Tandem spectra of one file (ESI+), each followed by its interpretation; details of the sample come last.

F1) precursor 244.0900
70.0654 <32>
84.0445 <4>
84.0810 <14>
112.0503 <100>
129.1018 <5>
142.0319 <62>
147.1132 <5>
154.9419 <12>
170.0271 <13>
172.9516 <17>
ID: No annotation. Elutes at 20 s.

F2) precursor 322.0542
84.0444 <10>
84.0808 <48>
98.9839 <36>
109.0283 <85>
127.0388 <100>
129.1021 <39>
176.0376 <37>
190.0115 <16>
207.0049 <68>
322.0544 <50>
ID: Neutral losses: C5H8O4 to 190.0115. Low-mass fragments fit 127.0388 C6H7O3+, 109.0283 C6H5O2+, 84.0808 C5H10N+, 84.0444 C4H6NO+. Possible markers: 84.0808 (lysine or pipecolate immonium). Elutes at 23 s.

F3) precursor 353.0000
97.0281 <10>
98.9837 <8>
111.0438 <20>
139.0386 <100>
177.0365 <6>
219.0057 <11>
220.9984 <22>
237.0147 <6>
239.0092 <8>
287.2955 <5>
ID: Low-mass fragments fit 139.0386 C7H7O3+, 111.0438 C6H7O2+, 97.0281 C5H5O2+. Elutes at 25 s.

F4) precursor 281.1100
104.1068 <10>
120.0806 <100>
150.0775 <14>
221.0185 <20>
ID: Low-mass fragments fit 150.0775 C6H8N5+, 120.0806 C8H10N+, 104.1068 C5H14NO+. Possible markers: 120.0806 (phenylalanine immonium). Ranked ion formulas (unconfirmed): C17H17N2S+ (41% of fragment height). Elutes at 29 s.

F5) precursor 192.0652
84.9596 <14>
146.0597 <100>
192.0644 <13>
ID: Likely 5-hydroxyindole-3-acetic acid, O=C(O)Cc1c[nH]c2ccc(O)cc12 (C10H9NO3, [M+H]+). Likely class: Indoles and derivatives. Confidence 0.74. Elutes at 86 s.
Structure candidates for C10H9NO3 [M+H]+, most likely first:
0.74 5-hydroxyindole-3-acetic acid, O=C(O)Cc1c[nH]c2ccc(O)cc12
0.26 something else
Peak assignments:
146.0597: C9H8NO+ (loss of CH2O2)
192.0644: C10H10NO3+ precursor

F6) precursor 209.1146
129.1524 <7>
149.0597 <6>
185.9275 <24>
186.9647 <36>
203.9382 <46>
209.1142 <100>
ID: Best ion formula, uncertain: C10H18NaO3+. The call may need more than this one scan. Elutes at 167 s.

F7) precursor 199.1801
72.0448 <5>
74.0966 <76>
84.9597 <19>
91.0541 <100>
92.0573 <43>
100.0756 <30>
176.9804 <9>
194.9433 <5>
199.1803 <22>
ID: C11H23N2O+; most likely C11H22N2O as [M+H]+. No structure assigned. Confidence 0.90. Elutes at 168 s.
Structure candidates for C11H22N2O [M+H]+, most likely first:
0.20 3-cyclohexyl-1,1-diethylurea, CCN(CC)C(=O)NC1CCCCC1
0.80 something else
Peak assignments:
72.0448: C3H6NO+
74.0966: C4H12N+
91.0541: C7H7+
100.0756: C5H10NO+ (loss of C6H13N)
199.1803: C11H23N2O+ precursor

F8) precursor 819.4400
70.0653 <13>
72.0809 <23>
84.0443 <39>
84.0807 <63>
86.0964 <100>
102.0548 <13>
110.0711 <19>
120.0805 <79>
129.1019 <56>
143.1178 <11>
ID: Low-mass fragments fit 143.1178 C7H15N2O+, 129.1019 C6H13N2O+, 120.0805 C8H10N+, 110.0711 C5H8N3+, 102.0548 C4H8NO2+, 86.0964 C5H12N+, 84.0807 C5H10N+, 84.0443 C4H6NO+, 72.0809 C4H10N+, 70.0653 C4H8N+. Possible markers: 120.0805 (phenylalanine immonium), 110.0711 (histidine immonium), 86.0964 (leucine or isoleucine immonium). Elutes at 252 s.

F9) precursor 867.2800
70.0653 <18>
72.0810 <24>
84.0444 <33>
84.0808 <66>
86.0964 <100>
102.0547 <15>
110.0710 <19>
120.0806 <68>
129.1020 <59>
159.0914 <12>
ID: Low-mass fragments fit 159.0914 C10H11N2+, 129.1020 C6H13N2O+, 120.0806 C8H10N+, 110.0710 C5H8N3+, 102.0547 C4H8NO2+, 86.0964 C5H12N+, 84.0808 C5H10N+, 84.0444 C4H6NO+, 72.0810 C4H10N+, 70.0653 C4H8N+. Possible markers: 120.0806 (phenylalanine immonium), 110.0710 (histidine immonium), 86.0964 (leucine or isoleucine immonium). Elutes at 255 s.

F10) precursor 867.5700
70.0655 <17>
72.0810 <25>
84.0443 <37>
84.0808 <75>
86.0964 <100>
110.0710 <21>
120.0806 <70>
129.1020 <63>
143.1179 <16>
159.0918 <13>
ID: Low-mass fragments fit 159.0918 C10H11N2+, 143.1179 C7H15N2O+, 129.1020 C6H13N2O+, 120.0806 C8H10N+, 110.0710 C5H8N3+, 86.0964 C5H12N+, 84.0808 C5H10N+, 84.0443 C4H6NO+, 72.0810 C4H10N+, 70.0655 C4H8N+. Possible markers: 120.0806 (phenylalanine immonium), 110.0710 (histidine immonium), 86.0964 (leucine or isoleucine immonium). Elutes at 257 s.

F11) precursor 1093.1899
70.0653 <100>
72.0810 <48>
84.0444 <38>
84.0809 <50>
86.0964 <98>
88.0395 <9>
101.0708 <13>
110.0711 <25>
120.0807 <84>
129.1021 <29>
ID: Low-mass fragments fit 129.1021 C6H13N2O+, 120.0807 C8H10N+, 110.0711 C5H8N3+, 101.0708 C4H9N2O+, 88.0395 C3H6NO2+, 86.0964 C5H12N+, 84.0809 C5H10N+, 84.0444 C4H6NO+, 72.0810 C4H10N+, 70.0653 C4H8N+. Possible markers: 120.0807 (phenylalanine immonium), 110.0711 (histidine immonium), 86.0964 (leucine or isoleucine immonium). Elutes at 273 s.

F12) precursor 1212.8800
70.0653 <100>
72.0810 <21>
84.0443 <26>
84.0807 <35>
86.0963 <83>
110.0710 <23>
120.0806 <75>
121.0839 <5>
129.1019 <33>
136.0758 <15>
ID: Low-mass fragments fit 136.0758 C8H10NO+, 129.1019 C6H13N2O+, 120.0806 C8H10N+, 110.0710 C5H8N3+, 86.0963 C5H12N+, 84.0807 C5H10N+, 84.0443 C4H6NO+, 72.0810 C4H10N+, 70.0653 C4H8N+. Possible markers: 120.0806 (phenylalanine immonium), 110.0710 (histidine immonium), 86.0963 (leucine or isoleucine immonium). Elutes at 274 s.

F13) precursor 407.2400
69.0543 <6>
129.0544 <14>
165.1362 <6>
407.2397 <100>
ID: Best ion formula, uncertain: C21H36NaO6+. This scan alone may not settle the call. Confidence 0.81. Elutes at 286 s.
Peak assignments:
129.0544: C6H9O3+
407.2397: C21H36NaO6+ precursor

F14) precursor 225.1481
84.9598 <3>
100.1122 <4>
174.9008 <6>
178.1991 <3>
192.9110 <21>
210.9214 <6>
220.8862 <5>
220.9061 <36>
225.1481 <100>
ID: Reads as inorganic or metal-containing ion. Confidence 0.80. Elutes at 288 s.

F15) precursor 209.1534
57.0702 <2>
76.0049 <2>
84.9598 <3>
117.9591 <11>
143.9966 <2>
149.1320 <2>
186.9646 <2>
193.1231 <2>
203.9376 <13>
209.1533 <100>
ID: Reads as inorganic or metal-containing ion. Confidence 0.80. Elutes at 306 s.

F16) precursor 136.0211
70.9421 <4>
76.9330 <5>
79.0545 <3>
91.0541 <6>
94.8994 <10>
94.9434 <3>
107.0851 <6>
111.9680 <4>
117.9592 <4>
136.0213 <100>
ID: Reads as inorganic or metal-containing ion. Confidence 0.80. Elutes at 309 s.

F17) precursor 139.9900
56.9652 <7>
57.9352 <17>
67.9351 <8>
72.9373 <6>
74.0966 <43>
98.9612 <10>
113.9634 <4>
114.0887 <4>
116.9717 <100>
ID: Reads as inorganic or metal-containing ion. Confidence 0.80. Elutes at 310 s.

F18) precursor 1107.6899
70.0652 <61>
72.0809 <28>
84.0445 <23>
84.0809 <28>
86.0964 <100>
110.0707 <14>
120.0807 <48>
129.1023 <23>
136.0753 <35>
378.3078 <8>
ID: Low-mass fragments fit 136.0753 C8H10NO+, 129.1023 C6H13N2O+, 120.0807 C8H10N+, 110.0707 C5H8N3+, 86.0964 C5H12N+, 84.0809 C5H10N+, 84.0445 C4H6NO+, 72.0809 C4H10N+, 70.0652 C4H8N+. Possible markers: 136.0753 (tyrosine immonium), 120.0807 (phenylalanine immonium), 86.0964 (leucine or isoleucine immonium). Elutes at 319 s.

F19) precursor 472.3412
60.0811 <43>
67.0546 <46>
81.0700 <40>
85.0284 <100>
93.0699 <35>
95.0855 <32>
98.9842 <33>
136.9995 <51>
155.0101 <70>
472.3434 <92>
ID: Best ion formula, uncertain: C29H46NO4+. Confidence 0.83. Elutes at 387 s.
Peak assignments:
60.0811: C3H10N+
67.0546: C5H7+
81.0700: C6H9+
85.0284: C4H5O2+
93.0699: C7H9+
95.0855: C7H11+
472.3434: C29H46NO4+ precursor

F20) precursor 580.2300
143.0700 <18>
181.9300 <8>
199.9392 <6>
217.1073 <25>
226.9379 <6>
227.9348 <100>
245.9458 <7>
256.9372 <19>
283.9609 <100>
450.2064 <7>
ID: Low-mass fragments fit 143.0700 C7H11O3+. Elutes at 402 s.

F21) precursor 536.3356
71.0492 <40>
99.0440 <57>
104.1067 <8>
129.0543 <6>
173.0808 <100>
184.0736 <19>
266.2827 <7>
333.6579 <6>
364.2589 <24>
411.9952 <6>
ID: Low-mass fragments fit 173.0808 C8H13O4+, 129.0543 C6H9O3+, 104.1067 C5H14NO+, 99.0440 C5H7O2+, 71.0492 C4H7O+. Elutes at 404 s.

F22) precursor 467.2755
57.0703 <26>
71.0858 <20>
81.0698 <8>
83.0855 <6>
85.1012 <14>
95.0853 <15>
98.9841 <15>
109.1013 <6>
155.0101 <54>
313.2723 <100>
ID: Best ion formula, uncertain: C22H44O8P+. Likely class: Glycerophospholipids. Confidence 0.68. Elutes at 412 s.
Peak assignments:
57.0703: C4H9+
71.0858: C5H11+
81.0698: C6H9+
83.0855: C6H11+
85.1012: C6H13+
95.0853: C7H11+
98.9841: H4O4P+
109.1013: C8H13+
155.0101: C3H8O5P+
313.2723: C19H37O3+

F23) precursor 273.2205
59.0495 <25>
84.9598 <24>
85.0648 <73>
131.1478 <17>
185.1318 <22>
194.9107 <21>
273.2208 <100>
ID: Best ion formula, uncertain: C19H29O+. Confidence 0.72. Elutes at 415 s.
Peak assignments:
59.0495: C3H7O+
85.0648: C5H9O+
185.1318: C14H17+ (loss of C5H12O)
273.2208: C19H29O+ precursor

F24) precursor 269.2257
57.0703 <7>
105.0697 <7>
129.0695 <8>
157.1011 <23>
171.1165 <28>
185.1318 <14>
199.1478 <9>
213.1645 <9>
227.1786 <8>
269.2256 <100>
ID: Best ion formula, uncertain: C20H29+. Confidence 0.86. Elutes at 438 s.
Peak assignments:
57.0703: C4H9+
105.0697: C8H9+
129.0695: C10H9+
157.1011: C12H13+
171.1165: C13H15+ (loss of C7H14)
185.1318: C14H17+ (loss of C6H12)
199.1478: C15H19+ (loss of C5H10)
227.1786: C17H23+ (loss of C3H6)
269.2256: C20H29+ precursor

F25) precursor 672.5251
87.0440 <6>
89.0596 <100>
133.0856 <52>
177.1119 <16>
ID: C34H74NO11+; most likely C34H70O11 as [M+NH4]+. No structure assigned. Likely class: Organooxygen compounds. Confidence 0.89. Elutes at 458 s.
Structure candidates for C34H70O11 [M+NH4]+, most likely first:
0.28 CCCCCCCCCCCCCCOCCOCCOCCOCCOCCOCCOCCOCCOCCOCCO
0.05 CCCCCCCCCCCCC(C)OCCOCCOCCOCCOCCOCCOCCOCCOCCOCCO (in silico)
0.67 something else
Peak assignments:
87.0440: C4H7O2+
89.0596: C4H9O2+
133.0856: C6H13O3+
177.1119: C8H17O4+

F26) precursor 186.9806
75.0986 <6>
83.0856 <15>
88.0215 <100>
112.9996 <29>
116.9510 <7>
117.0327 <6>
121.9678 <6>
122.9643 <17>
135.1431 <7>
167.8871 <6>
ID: Reads as inorganic or metal-containing ion. This scan alone may not settle the call. Confidence 0.78. Elutes at 458 s.

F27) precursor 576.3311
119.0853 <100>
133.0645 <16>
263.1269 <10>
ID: Ranked ion formulas (unconfirmed): C35H46NO6+ (93% of fragment height). Assuming C35H46NO6+: assigned ions: 263.1269 C15H19O4+, 133.0645 C9H9O+, 119.0853 C9H11+. Elutes at 479 s.

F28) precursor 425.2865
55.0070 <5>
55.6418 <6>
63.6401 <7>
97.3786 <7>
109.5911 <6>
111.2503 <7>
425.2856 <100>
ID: Best ion formula, uncertain: C22H42NaO6+. This ion alone may not settle the call. Elutes at 479 s.

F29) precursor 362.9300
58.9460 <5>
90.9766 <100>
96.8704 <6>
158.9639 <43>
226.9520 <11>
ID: Reads as salt cluster ion (C2H9O10SNa6+). Confidence 0.97. Elutes at 675 s.

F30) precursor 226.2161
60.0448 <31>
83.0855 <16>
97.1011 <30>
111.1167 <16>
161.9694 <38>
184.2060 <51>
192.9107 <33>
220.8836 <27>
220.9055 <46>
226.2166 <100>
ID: Best ion formula, uncertain: C14H28NO+. Elutes at 710 s.

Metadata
Source: Mus musculus
Mass spectrometer: Q Exactive
Preparation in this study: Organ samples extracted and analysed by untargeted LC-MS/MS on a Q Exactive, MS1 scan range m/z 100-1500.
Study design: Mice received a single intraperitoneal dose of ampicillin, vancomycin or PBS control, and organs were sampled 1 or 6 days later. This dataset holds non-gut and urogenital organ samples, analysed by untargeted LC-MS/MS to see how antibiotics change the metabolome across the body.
This injection: sex: female
Project: ABX 3D Mouse Plates 22-28
Keywords: 3DMouse
